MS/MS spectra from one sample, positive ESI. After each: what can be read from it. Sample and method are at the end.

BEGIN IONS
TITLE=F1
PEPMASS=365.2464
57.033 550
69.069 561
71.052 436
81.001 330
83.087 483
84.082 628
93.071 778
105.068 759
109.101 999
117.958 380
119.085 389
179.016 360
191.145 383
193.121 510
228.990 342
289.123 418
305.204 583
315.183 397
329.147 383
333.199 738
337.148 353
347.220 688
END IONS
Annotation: By mass alone: 119.085 C9H11+, 109.101 C8H13+, 69.069 C5H9+, 57.033 C3H5O+.

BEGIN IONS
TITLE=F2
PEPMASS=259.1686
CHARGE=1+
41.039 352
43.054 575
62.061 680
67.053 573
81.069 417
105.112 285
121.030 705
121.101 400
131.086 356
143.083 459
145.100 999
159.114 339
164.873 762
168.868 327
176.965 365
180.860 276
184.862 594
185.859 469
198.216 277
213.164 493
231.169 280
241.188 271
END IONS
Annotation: The ion is C17H23O2+. Much of the strong signal is not assigned to this ion.

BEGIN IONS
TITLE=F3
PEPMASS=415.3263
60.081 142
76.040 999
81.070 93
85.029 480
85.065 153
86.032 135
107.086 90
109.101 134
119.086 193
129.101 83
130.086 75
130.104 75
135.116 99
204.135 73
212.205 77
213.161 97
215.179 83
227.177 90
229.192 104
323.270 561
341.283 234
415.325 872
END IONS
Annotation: By mass alone: 135.116 C10H15+, 130.086 C6H12NO2+, 119.086 C9H11+, 109.101 C8H13+, 107.086 C8H11+, 85.065 C5H9O+, 85.029 C4H5O2+, 81.070 C6H9+, 76.040 C2H6NO2+, 60.081 C3H10N+. Formula candidates: C21H43N4O4+ 0.12.

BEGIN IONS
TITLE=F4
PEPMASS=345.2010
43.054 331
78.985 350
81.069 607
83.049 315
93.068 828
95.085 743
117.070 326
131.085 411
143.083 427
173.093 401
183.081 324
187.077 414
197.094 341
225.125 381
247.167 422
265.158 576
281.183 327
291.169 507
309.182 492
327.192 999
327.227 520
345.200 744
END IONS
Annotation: By mass alone: 131.085 C10H11+, 117.070 C9H9+, 95.085 C7H11+, 43.054 C3H7+.

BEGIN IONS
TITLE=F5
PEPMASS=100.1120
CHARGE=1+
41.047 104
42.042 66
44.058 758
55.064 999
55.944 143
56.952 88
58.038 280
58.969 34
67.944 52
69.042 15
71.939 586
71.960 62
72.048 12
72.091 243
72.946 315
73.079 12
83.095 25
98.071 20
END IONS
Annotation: Tentative composition C6H14N+. Much of the strong signal is not assigned to this ion.

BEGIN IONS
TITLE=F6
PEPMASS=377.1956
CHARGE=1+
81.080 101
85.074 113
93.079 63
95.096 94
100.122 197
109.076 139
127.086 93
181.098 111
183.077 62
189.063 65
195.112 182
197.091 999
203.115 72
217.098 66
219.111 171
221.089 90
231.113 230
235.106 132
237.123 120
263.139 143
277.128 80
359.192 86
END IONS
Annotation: By mass alone: 109.076 C6H9N2+.

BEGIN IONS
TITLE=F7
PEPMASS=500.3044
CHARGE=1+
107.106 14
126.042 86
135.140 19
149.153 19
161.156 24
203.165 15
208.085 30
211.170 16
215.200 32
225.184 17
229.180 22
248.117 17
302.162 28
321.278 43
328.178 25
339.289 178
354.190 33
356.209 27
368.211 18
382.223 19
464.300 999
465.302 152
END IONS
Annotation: Formula candidates: C26H46NO6S+ 0.08.

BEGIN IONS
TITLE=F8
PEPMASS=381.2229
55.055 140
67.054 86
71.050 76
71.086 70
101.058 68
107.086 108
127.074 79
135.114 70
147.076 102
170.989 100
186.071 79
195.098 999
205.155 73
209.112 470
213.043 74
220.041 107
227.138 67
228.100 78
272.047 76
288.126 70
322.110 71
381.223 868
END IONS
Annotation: By mass alone: 147.076 C5H11N2O3+, 107.086 C8H11+, 71.086 C5H11+, 71.050 C4H7O+, 67.054 C5H7+, 55.055 C4H7+.

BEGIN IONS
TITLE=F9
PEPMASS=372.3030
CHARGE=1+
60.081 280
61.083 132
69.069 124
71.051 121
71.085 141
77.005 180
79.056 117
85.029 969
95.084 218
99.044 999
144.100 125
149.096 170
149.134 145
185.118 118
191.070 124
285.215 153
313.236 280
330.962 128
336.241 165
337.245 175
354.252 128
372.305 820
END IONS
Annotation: By mass alone: 149.096 C10H13O+, 85.029 C4H5O2+, 71.085 C5H11+, 60.081 C3H10N+.

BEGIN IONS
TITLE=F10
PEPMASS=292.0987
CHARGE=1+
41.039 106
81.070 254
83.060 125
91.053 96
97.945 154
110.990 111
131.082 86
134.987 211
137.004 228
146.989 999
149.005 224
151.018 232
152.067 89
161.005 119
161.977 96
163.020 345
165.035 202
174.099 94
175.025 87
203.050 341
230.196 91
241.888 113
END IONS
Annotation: By mass alone: 83.060 C4H7N2+, 81.070 C6H9+, 41.039 C3H5+.

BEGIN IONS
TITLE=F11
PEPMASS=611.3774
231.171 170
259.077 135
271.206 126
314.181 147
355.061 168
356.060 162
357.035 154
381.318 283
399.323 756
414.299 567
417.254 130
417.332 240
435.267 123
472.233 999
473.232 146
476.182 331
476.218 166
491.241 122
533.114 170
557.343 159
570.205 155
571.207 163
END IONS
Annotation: The ion is C33H55O10+. A better scan would help confirm this. Much of the strong signal is not assigned to this ion.

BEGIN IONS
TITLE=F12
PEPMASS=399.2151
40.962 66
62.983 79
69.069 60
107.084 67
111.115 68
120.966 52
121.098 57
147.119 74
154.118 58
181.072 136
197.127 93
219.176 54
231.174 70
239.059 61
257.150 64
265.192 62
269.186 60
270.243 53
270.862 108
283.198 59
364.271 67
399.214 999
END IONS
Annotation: No annotation.

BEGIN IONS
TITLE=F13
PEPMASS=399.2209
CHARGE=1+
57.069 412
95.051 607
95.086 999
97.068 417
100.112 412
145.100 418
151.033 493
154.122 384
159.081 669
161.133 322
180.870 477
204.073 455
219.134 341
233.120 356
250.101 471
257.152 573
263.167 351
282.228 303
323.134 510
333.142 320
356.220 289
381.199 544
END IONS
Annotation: By mass alone: 161.133 C12H17+, 145.100 C11H13+, 100.112 C6H14N+, 95.086 C7H11+, 57.069 C4H9+.

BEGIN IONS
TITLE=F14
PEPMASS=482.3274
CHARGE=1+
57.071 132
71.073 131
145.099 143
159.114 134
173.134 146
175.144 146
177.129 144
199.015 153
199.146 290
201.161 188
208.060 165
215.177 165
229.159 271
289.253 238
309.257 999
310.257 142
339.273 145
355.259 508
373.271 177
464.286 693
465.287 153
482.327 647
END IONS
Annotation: No annotation.

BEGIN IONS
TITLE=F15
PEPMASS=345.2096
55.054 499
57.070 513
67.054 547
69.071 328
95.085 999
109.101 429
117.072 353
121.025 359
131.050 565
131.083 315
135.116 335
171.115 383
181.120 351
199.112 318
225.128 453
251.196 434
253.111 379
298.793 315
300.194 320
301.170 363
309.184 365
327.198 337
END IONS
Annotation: By mass alone: 109.101 C8H13+, 95.085 C7H11+, 67.054 C5H7+, 57.070 C4H9+, 55.054 C4H7+.

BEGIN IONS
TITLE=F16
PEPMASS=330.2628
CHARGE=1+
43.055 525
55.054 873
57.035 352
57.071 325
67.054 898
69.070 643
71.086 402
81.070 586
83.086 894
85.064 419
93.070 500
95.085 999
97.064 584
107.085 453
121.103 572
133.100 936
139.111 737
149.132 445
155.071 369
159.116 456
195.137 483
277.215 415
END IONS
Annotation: Tentative composition C18H36NO4+. (p = 0.88).
Assigned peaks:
  43.055 C3H7+
  55.054 C4H7+
  57.071 C4H9+
  67.054 C5H7+
  69.070 C5H9+
  71.086 C5H11+
  81.070 C6H9+
  83.086 C6H11+
  85.064 C5H9O+
  93.070 C7H9+
  95.085 C7H11+
  97.064 C6H9O+
  107.085 C8H11+
  133.100 C10H13+
  139.111 C9H15O+
  149.132 C11H17+
  159.116 C12H15+
  277.215 C18H29O2+ (loss of 2 H2O + NH3)

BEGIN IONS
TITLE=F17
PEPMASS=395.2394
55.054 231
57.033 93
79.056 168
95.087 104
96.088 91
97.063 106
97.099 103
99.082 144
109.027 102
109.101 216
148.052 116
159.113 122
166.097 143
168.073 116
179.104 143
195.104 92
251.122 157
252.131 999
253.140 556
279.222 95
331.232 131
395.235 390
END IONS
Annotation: By mass alone: 166.097 C8H12N3O+, 109.101 C8H13+, 57.033 C3H5O+, 55.054 C4H7+.

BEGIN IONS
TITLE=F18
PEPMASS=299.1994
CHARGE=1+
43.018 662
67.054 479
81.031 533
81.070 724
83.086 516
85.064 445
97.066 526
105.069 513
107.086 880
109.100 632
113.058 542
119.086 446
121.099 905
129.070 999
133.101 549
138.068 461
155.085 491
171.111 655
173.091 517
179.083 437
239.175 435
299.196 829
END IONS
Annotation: By mass alone: 155.085 C12H11+, 133.101 C10H13+, 129.070 C10H9+, 119.086 C9H11+, 109.100 C8H13+, 107.086 C8H11+, 105.069 C8H9+, 83.086 C6H11+, 81.070 C6H9+, 67.054 C5H7+, 43.018 C2H3O+.

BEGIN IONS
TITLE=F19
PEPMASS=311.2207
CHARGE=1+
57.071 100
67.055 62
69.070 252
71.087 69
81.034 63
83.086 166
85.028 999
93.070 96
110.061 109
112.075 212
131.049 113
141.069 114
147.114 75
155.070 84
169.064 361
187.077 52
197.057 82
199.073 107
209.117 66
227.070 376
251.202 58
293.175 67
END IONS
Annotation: Tentative composition C18H31O4+. The call may need more than this one scan. (p = 0.56).
Assigned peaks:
  57.071 C4H9+
  67.055 C5H7+
  69.070 C5H9+
  81.034 C5H5O+
  83.086 C6H11+
  85.028 C4H5O2+
  93.070 C7H9+
  131.049 C9H7O+
  141.069 C11H9+
  155.070 C8H11O3+
  209.117 C12H17O3+

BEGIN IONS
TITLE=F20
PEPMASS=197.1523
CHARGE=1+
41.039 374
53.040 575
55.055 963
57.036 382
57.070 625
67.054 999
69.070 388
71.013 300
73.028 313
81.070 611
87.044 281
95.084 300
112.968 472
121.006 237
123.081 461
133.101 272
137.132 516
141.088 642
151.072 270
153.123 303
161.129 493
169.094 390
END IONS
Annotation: Tentative composition C12H21O2+.

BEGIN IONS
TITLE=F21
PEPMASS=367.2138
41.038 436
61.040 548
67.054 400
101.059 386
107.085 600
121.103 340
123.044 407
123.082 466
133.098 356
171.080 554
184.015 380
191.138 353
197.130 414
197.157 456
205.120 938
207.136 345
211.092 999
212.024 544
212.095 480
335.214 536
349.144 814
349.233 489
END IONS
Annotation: By mass alone: 123.044 C7H7O2+, 107.085 C8H11+, 67.054 C5H7+, 41.038 C3H5+.

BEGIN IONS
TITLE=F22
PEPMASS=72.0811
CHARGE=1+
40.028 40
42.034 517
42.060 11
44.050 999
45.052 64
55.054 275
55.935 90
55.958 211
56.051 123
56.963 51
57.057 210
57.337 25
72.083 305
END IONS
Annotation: Tentative composition C4H10N+. (p = 0.64).
Assigned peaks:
  42.034 C2H4N+ (loss of C2H6)
  44.050 C2H6N+ (loss of C2H4)
  55.054 C4H7+ (loss of NH3)

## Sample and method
Species: Homo sapiens
Mass spectrometer: 6545 Q-TOF LC/MS
Dataset: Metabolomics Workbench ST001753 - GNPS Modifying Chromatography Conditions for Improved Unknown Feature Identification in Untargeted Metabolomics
Keywords: GNPS
Accession: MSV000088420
